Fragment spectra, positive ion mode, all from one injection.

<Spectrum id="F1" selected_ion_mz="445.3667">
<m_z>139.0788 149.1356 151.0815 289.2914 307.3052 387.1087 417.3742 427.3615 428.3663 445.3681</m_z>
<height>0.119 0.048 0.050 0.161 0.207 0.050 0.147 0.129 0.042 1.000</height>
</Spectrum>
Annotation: Ion formula probably C29H49O3+. Observed at 8.8 min.

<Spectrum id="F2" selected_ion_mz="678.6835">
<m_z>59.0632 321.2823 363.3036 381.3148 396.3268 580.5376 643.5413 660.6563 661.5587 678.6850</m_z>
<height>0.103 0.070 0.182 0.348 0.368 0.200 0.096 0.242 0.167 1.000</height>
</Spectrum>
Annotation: Likely inorganic or metal-containing ion. This scan alone may not settle the call. Observed at 8.9 min.

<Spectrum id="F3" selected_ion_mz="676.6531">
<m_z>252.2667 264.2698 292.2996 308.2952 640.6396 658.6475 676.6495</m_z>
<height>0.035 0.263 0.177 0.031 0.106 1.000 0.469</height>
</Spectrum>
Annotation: A weak lead: Cer 44:2;O2, C44H85NO3, [M+H]+. Observed at 9.0 min.
Assigned peaks: m/z 264.2698 C18H34N+; m/z 292.2996 C20H38N+; m/z 640.6396 C44H82NO+ (loss of 2 H2O); m/z 658.6475 C44H84NO2+ (loss of H2O)

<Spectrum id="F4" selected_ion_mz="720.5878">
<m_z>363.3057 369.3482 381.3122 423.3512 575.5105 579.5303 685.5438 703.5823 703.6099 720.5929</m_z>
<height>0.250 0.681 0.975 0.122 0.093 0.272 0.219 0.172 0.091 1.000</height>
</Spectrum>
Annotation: Ion formula probably C47H78NO4+. This scan alone may not settle the call. Observed at 9.1 min.

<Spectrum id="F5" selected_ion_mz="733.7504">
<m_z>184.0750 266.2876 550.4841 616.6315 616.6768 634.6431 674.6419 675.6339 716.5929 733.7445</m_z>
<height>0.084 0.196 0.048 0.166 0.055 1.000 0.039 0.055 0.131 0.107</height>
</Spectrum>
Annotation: Ranked ion formulas (unconfirmed): C48H97N2O2+ (44% of fragment height). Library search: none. Observed at 9.1 min.

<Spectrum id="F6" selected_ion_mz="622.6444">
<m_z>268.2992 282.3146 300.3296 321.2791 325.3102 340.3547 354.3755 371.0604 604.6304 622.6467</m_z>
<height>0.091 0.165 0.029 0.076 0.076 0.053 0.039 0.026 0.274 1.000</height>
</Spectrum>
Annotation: Likely formula C41H83NO2 ([M+H]+, ion C41H84NO2+). Observed at 9.1 min.

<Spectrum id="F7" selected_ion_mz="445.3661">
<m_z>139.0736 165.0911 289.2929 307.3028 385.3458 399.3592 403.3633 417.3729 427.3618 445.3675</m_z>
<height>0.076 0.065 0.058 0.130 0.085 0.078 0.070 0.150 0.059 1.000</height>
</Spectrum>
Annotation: Ion formula C29H49O3+; adduct and structure open. This scan alone may not settle the call. Observed at 9.2 min.

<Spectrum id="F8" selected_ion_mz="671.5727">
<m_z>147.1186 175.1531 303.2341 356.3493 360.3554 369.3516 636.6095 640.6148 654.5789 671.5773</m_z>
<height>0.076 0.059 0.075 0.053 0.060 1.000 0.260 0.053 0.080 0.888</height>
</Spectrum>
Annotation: A weak lead: CE 20:5, C47H74O2, [M+H]+. Observed at 9.3 min.
Assigned peaks: m/z 303.2341 C20H31O2+; m/z 369.3516 C27H45+; m/z 671.5773 precursor

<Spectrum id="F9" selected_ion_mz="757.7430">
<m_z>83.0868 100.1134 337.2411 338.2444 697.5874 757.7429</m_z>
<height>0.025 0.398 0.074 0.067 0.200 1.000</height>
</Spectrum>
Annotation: Low-mass fragments fit 100.1134 C6H14N+, 83.0868 C6H11+. Formula: undetermined. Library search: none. Observed at 9.3 min.

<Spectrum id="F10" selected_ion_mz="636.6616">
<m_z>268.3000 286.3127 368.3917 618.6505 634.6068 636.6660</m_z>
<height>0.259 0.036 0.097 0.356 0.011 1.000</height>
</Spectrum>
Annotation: Ion formula C42H86NO2+; adduct and structure open. Observed at 9.3 min.
Assigned peaks: m/z 268.3000 C18H38N+; m/z 286.3127 C18H40NO+; m/z 368.3917 C24H50NO+; m/z 636.6660 precursor

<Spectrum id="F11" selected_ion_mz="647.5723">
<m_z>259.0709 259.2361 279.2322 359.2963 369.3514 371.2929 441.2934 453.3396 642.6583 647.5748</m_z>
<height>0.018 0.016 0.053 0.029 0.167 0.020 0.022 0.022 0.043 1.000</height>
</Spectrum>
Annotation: A weak lead: CE 18:3, C45H74O2, [M+H]+. Observed at 9.3 min.
Assigned peaks: m/z 279.2322 C18H31O2+; m/z 359.2963 C24H39O2+; m/z 369.3514 C27H45+; m/z 371.2929 C25H39O2+; m/z 647.5748 precursor

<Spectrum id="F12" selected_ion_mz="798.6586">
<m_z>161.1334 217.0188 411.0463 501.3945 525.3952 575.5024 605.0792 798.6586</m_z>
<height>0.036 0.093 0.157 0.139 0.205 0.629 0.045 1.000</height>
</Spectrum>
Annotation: Ion formula probably C50H88NO6+. Observed at 9.4 min.
Assigned peaks: m/z 161.1334 C12H17+; m/z 501.3945 C32H53O4+; m/z 525.3952 C34H53O4+; m/z 575.5024 C37H67O4+; m/z 798.6586 precursor

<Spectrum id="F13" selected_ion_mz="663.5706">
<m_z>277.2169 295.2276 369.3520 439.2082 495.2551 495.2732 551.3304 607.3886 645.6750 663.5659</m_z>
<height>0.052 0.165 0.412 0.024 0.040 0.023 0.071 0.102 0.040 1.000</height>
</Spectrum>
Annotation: Ranked ion formulas (unconfirmed): C40H75N2O5+ (57% of fragment height). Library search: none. Observed at 9.4 min.

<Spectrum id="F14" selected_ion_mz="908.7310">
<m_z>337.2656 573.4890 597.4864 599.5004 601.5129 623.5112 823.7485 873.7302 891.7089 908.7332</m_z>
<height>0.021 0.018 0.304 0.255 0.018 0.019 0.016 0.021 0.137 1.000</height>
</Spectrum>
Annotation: Likely formula C57H94O7 ([M+NH4]+, ion C57H98NO7+). Likely class: Glycerolipids. Observed at 9.5 min.
Assigned peaks: m/z 573.4890 C37H65O4+; m/z 597.4864 C39H65O4+; m/z 891.7089 C57H95O7+ (loss of NH3); m/z 908.7332 precursor

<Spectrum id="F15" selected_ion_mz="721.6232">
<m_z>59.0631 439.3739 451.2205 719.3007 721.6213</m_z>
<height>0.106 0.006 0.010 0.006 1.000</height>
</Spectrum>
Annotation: Ion formula probably C47H81N2O3+. Another ion of the same compound would help confirm this. Observed at 9.5 min.

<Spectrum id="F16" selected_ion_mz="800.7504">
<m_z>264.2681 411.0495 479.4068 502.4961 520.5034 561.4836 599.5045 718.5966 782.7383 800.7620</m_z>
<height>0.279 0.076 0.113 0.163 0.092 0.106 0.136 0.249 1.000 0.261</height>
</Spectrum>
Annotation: Likely the lipid Cer 52:4;O3 (C52H97NO4, [M+H]+). This scan alone may not settle the call. Observed at 9.5 min.
Assigned peaks: m/z 264.2681 C18H34N+; m/z 502.4961 C34H64NO+; m/z 782.7383 C52H96NO3+ (loss of H2O)

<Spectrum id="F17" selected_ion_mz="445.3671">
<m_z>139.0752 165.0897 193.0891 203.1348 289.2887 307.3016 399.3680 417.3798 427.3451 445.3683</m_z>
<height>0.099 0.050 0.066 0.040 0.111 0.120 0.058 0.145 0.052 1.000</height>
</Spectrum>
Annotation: Ion formula C29H49O3+; adduct and structure open. This scan alone may not settle the call. Observed at 9.6 min.

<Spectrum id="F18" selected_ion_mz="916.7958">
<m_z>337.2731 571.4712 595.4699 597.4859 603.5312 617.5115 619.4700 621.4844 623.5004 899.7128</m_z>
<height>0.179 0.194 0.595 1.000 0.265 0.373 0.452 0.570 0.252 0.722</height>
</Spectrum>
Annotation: Ion formula C57H106NO7+; adduct and structure open. This scan alone may not settle the call. Observed at 9.7 min.

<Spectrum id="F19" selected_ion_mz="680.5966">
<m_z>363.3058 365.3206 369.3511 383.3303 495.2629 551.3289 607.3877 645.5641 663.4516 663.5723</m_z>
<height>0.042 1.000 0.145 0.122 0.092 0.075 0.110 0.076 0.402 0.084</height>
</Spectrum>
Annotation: Ion formula probably C45H78NO3+. Observed at 9.7 min.
Assigned peaks: m/z 363.3058 C27H39+; m/z 365.3206 C27H41+; m/z 369.3511 C27H45+; m/z 383.3303 C27H43O+; m/z 645.5641 C45H73O2+ (loss of H2O + NH3); m/z 663.5723 C45H75O3+ (loss of NH3)

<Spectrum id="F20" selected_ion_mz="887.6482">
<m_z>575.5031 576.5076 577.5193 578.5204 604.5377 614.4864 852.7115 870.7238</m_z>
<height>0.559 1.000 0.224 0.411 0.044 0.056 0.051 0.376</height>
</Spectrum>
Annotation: Ion formula probably C55H92KO6+. Observed at 9.8 min.
Assigned peaks: m/z 575.5031 C37H67O4+; m/z 576.5076 C39H69K+•; m/z 577.5193 C37H69O4+; m/z 578.5204 C39H71K+•

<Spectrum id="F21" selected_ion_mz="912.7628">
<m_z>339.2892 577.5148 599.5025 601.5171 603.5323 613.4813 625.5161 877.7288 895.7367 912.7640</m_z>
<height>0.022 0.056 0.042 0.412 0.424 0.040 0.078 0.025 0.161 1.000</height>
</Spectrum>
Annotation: Ion formula probably C57H102NO7+. Observed at 9.9 min.
Assigned peaks: m/z 339.2892 C21H39O3+; m/z 599.5025 C39H67O4+; m/z 601.5171 C39H69O4+; m/z 603.5323 C39H71O4+; m/z 613.4813 C39H65O5+; m/z 625.5161 C41H69O4+; m/z 877.7288 C57H97O6+ (loss of H2O + NH3); m/z 895.7367 C57H99O7+ (loss of NH3); m/z 912.7640 precursor

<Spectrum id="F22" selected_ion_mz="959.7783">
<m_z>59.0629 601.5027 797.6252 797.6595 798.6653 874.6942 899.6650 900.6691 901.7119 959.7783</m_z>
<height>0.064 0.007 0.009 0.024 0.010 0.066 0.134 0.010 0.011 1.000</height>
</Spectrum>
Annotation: Ion formula probably C61H103N2O6+. Another ion of the same compound would help confirm this. Observed at 9.9 min.

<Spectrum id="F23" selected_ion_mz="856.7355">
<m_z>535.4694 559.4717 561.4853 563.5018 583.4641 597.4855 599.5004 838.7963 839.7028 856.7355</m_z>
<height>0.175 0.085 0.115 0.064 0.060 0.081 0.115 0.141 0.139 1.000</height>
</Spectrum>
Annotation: Ion formula C54H98NO6+; adduct and structure open. Observed at 10.0 min.

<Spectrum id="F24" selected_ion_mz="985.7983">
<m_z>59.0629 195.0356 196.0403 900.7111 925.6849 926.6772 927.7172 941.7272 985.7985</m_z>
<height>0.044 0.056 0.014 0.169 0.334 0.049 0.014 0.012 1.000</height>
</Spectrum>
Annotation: Ion formula C63H105N2O6+; adduct and structure open. Another ion of the same compound would help confirm this. Observed at 10.1 min.

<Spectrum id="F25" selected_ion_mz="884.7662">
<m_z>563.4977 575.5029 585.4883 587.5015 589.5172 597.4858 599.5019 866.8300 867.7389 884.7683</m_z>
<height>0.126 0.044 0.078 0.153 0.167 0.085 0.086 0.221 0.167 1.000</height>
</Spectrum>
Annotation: Ion formula C56H102NO6+; adduct and structure open. Likely class: Glycerolipids. Observed at 10.2 min.
Assigned peaks: m/z 575.5029 C37H67O4+; m/z 585.4883 C38H65O4+; m/z 587.5015 C38H67O4+; m/z 589.5172 C38H69O4+; m/z 597.4858 C39H65O4+; m/z 599.5019 C39H67O4+; m/z 884.7683 precursor

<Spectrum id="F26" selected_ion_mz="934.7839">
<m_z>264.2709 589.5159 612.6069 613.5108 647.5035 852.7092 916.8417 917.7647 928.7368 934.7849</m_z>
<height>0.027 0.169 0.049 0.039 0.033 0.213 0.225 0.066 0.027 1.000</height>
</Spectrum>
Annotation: Ion formula C60H104NO6+; adduct and structure open. Likely class: Glycerolipids. Observed at 10.3 min.
Assigned peaks: m/z 264.2709 C18H34N+; m/z 613.5108 C39H67NO4+•; m/z 647.5035 C43H67O4+; m/z 852.7092 C54H94NO6+ (loss of C6H10); m/z 917.7647 C60H101O6+ (loss of NH3); m/z 934.7849 precursor

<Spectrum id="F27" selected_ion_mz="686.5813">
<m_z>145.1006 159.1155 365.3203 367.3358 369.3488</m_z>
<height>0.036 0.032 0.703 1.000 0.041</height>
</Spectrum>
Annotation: Ion formula probably C47H76NO2+. This scan alone may not settle the call. Observed at 10.3 min.
Assigned peaks: m/z 365.3203 C27H41+; m/z 367.3358 C27H43+

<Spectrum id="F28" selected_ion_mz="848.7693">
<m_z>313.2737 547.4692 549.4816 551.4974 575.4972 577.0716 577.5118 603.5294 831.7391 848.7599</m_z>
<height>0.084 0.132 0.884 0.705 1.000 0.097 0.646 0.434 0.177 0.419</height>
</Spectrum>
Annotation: Ion formula probably C53H102NO6+. Another ion of the same compound would help confirm this. Some main peaks are unassigned, so the spectrum may be mixed. Observed at 10.4 min.

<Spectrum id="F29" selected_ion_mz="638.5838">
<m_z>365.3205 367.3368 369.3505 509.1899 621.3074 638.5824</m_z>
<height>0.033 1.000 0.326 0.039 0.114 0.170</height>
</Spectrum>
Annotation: A weak lead: CE 16:2, C43H72O2, [M+NH4]+. This scan alone may not settle the call. Observed at 10.6 min.
Assigned peaks: m/z 367.3368 C27H43+; m/z 369.3505 C27H45+; m/z 638.5824 precursor

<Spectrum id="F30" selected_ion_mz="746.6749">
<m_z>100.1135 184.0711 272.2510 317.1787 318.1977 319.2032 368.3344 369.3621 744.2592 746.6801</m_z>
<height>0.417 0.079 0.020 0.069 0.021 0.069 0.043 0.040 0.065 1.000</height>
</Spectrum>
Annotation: Ion formula probably C51H88NO2+. This scan alone may not settle the call. Observed at 10.6 min.
Assigned peaks: m/z 368.3344 C26H42N+; m/z 746.6801 precursor

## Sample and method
Sample origin: Homo sapiens
Material: blood plasma
Method: QTOF positive mode
Clinical group: treatment-resistant depression
Time: baseline before first ECT
Treatment: electroconvulsive therapy
Dataset: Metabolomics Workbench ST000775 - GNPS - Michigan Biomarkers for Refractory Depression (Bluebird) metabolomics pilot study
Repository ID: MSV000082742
